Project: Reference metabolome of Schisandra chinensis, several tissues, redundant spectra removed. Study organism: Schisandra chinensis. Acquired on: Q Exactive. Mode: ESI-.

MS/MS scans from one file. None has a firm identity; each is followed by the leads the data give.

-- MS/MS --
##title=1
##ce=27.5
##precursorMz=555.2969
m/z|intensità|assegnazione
59.014|999|C2H3O2-
61.988|61|
69.035|60|C4H5O-
495.276|181|C30H39O6- (loss of C2H4O2)
Result: Ion formula probably C32H43O8-.

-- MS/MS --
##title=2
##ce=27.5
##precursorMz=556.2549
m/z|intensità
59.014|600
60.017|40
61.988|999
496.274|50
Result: Fragments with one fitting formula: 59.014 C2H3O2-. Formula candidates: C30H38NO9- (70% of fragment height).

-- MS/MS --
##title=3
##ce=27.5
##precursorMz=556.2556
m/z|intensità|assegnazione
59.014|83|C2H3O2-
61.988|999|
116.928|35|
279.234|55|C18H31O2-
413.255|32|
431.260|82|C29H35O3- (loss of CH3NO6)
493.259|211|
497.288|33|
Result: Ion formula probably C30H38NO9-.

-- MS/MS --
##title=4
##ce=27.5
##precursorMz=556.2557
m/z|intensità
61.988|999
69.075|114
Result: Ion formula probably C30H38NO9-.

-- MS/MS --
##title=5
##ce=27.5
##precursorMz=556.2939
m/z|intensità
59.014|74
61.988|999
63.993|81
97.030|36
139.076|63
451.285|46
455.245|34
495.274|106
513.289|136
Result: Losses from the precursor: HNCO to 513.289. Fragments with one fitting formula: 59.014 C2H3O2-.

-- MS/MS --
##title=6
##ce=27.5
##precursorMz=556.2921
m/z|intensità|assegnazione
59.014|999|C2H3O2-
61.988|314|
97.030|49|C5H5O2-
138.069|38|
495.275|128|C30H39O6- (loss of CH3NO2)
513.286|117|C30H41O7- (loss of HNCO)
Result: Ion formula probably C31H42NO8-.

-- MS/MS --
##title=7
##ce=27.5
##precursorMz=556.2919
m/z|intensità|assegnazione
59.014|999|C2H3O2-
61.988|825|
139.077|38|
235.836|31|
310.196|34|
359.186|37|
453.302|43|C29H41O4- (loss of C2HNO4)
469.295|154|
497.290|41|C30H41O6- (loss of CHNO2)
513.287|383|C30H41O7- (loss of HNCO)
514.290|43|
556.290|37|C31H42NO8- (precursor)
Result: Ion formula probably C31H42NO8-.

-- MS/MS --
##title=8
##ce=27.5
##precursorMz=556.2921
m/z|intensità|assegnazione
59.014|798|C2H3O2-
61.988|222|
83.050|51|C5H7O-
89.024|54|C3H5O3-
97.030|44|C5H5O2-
99.045|59|C5H7O2-
109.927|42|
139.076|99|C8H11O2-
409.239|53|C26H33O4- (loss of C5H9NO4)
421.016|43|
425.096|45|
451.283|58|
453.263|198|
465.092|48|
513.287|999|C30H41O7- (loss of HNCO)
514.287|125|
Result: Ion formula probably C31H42NO8-.

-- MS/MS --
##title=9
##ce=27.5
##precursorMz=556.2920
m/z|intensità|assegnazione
59.014|620|C2H3O2-
61.988|999|
72.882|354|
78.959|502|
93.035|566|C6H5O-
133.030|583|C8H5O2-
134.146|381|
173.046|789|C7H9O5-
191.054|385|
253.130|507|C10H21O7-
352.079|550|
Result: Ion formula probably C31H42NO8-.

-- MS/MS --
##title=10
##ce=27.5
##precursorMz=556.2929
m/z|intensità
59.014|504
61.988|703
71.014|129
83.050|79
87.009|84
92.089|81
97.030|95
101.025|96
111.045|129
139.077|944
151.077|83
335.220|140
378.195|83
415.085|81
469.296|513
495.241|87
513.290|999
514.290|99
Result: Fragments with one fitting formula: 111.045 C6H7O2-, 101.025 C4H5O3-, 97.030 C5H5O2-, 87.009 C3H3O3-, 83.050 C5H7O-, 71.014 C3H3O2-, 59.014 C2H3O2-.

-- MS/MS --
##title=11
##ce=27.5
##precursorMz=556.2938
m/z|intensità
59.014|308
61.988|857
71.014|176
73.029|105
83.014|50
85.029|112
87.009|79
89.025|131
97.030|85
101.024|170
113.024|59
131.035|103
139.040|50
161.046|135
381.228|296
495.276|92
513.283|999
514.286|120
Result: Fragments with one fitting formula: 161.046 C6H9O5-, 113.024 C5H5O3-, 101.024 C4H5O3-, 97.030 C5H5O2-, 89.025 C3H5O3-, 87.009 C3H3O3-, 85.029 C4H5O2-, 73.029 C3H5O2-, 71.014 C3H3O2-, 59.014 C2H3O2-.

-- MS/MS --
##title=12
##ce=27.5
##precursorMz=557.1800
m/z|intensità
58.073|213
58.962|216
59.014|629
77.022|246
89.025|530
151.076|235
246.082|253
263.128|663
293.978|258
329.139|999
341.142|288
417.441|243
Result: Ion formula probably C26H34ClO11-.

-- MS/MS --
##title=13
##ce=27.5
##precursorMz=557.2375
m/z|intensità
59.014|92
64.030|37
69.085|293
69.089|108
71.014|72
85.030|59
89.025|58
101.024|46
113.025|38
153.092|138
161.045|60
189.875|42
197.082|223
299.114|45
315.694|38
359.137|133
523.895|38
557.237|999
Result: Fragments with one fitting formula: 113.025 C5H5O3-, 89.025 C3H5O3-, 85.030 C4H5O2-, 71.014 C3H3O2-, 59.014 C2H3O2-. Often a marker: 89.025 (lactate); isomers are possible.

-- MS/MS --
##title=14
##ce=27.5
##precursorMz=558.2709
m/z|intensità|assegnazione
59.014|477|C2H3O2-
61.988|823|
72.993|964|C2HO3-
73.029|768|C3H5O2-
97.030|999|C5H5O2-
109.066|482|C7H9O-
110.098|402|C7H12N-
137.061|703|C8H9O2-
139.095|437|
164.816|361|
247.261|442|
290.240|467|
456.178|507|C25H28O8-•
512.272|532|
514.219|658|
527.195|507|
527.961|547|
Result: Ion formula probably C30H40NO9-.

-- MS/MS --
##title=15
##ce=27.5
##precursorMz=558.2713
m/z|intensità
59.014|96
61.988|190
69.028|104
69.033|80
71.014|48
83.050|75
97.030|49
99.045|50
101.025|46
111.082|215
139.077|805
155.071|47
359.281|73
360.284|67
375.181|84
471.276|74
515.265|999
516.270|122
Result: Formula candidates: C30H40NO9- (76% of fragment height). Assuming C30H40NO9-: main product ions: 515.265 C29H39O8-, 471.276 C28H39O6-, 375.181 C21H27O6-, 155.071 C8H11O3-, 139.077 C8H11O2-, 111.082 C7H11O-, 101.025 C4H5O3-, 99.045 C5H7O2-, 97.030 C5H5O2-, 83.050 C5H7O-, 71.014 C3H3O2-, 59.014 C2H3O2-.

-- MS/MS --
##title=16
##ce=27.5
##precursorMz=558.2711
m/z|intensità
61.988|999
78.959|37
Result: Ion formula probably C30H40NO9-.

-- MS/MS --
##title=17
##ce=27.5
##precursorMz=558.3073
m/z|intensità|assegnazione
59.014|513|C2H3O2-
61.988|999|
69.021|333|
69.025|853|
71.014|219|C3H3O2-
73.029|133|C3H5O2-
87.009|244|C3H3O3-
101.025|219|C4H5O3-
109.066|131|C7H9O-
111.045|172|C6H7O2-
121.066|161|C8H9O-
131.035|243|C5H7O4-
139.076|231|C8H11O2-
161.046|136|C6H9O5-
381.228|355|C21H33O6- (loss of C10H11NO2)
396.247|314|C29H32O-•
513.270|148|
515.298|420|
Result: Ion formula probably C31H44NO8-.

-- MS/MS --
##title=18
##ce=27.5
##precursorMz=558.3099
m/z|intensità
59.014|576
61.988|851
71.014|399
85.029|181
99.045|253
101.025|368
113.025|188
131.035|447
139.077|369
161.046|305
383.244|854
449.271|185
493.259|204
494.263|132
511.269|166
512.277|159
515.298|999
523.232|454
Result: Fragments with one fitting formula: 131.035 C5H7O4-, 113.025 C5H5O3-, 101.025 C4H5O3-, 99.045 C5H7O2-, 85.029 C4H5O2-, 71.014 C3H3O2-, 59.014 C2H3O2-. Often a marker: 113.025 (hexuronic acid or hexose fragment); isomers are possible.

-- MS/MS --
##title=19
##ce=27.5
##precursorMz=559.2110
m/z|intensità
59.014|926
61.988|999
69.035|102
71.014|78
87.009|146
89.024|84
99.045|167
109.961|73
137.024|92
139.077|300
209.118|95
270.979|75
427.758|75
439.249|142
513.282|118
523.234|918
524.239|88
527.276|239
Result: Fragments with one fitting formula: 137.024 C7H5O3-, 99.045 C5H7O2-, 89.024 C3H5O3-, 87.009 C3H3O3-, 71.014 C3H3O2-, 69.035 C4H5O-, 59.014 C2H3O2-.

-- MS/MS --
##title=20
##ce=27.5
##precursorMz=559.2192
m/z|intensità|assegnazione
72.993|687|C2HO3-
97.030|108|C5H5O2-
106.042|102|C7H6O-•
109.066|162|C7H9O-
137.061|160|C8H9O2-
163.077|78|C10H11O2-
175.113|200|C12H15O-
217.124|77|C14H17O2-
219.103|70|C13H15O3-
435.218|71|C27H31O5- (loss of C2H4O6)
449.197|282|C27H29O6- (loss of C2H6O5)
453.230|80|C27H33O6- (loss of C2H2O5)
497.219|283|C28H33O8- (loss of CH2O3)
515.230|117|C28H35O9- (loss of CO2)
523.195|310|
527.290|68|
541.208|245|C29H33O10- (loss of H2O)
559.219|999|C29H35O11- (precursor)
Result: Ion formula probably C29H35O11-.

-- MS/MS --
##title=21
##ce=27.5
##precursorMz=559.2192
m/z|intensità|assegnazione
59.014|58|C2H3O2-
61.988|99|
69.068|80|
71.014|49|C3H3O2-
72.993|38|C2HO3-
73.030|104|C3H5O2-
97.030|40|C5H5O2-
101.024|34|C4H5O3-
137.061|43|C8H9O2-
215.071|54|C13H11O3-
241.052|39|C14H9O4-
255.103|45|C16H15O3-
381.228|65|
395.186|35|C24H27O5- (loss of C5H8O6)
457.186|114|
483.164|61|
513.278|60|
559.218|999|C29H35O11- (precursor)
Result: Ion formula probably C29H35O11-.

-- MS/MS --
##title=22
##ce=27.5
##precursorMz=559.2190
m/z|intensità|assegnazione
57.035|97|C3H5O-
59.014|115|C2H3O2-
61.988|49|
69.035|118|C4H5O-
71.014|103|C3H3O2-
73.029|78|C3H5O2-
85.029|50|C4H5O2-
97.030|306|C5H5O2-
121.066|43|C8H9O-
137.061|179|C8H9O2-
417.229|45|
457.188|100|C25H29O8- (loss of C4H6O3)
461.217|183|
481.224|50|C28H33O7- (loss of CH2O4)
497.258|55|
499.239|84|
541.248|63|
559.219|999|C29H35O11- (precursor)
Result: Ion formula probably C29H35O11-.

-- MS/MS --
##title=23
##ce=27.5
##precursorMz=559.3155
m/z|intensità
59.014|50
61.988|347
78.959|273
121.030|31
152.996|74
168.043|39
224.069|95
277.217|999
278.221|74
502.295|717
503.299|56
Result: Formula candidates: C27H48N2O8P- (90% of fragment height).

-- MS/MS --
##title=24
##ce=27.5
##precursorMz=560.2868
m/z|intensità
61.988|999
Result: Ion formula probably C30H42NO9-.

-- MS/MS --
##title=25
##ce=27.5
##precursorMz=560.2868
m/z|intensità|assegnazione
59.014|151|C2H3O2-
61.988|999|
70.931|60|
177.051|33|
199.809|33|
253.979|31|
256.080|35|
346.088|31|
Result: Ion formula probably C30H42NO9-.
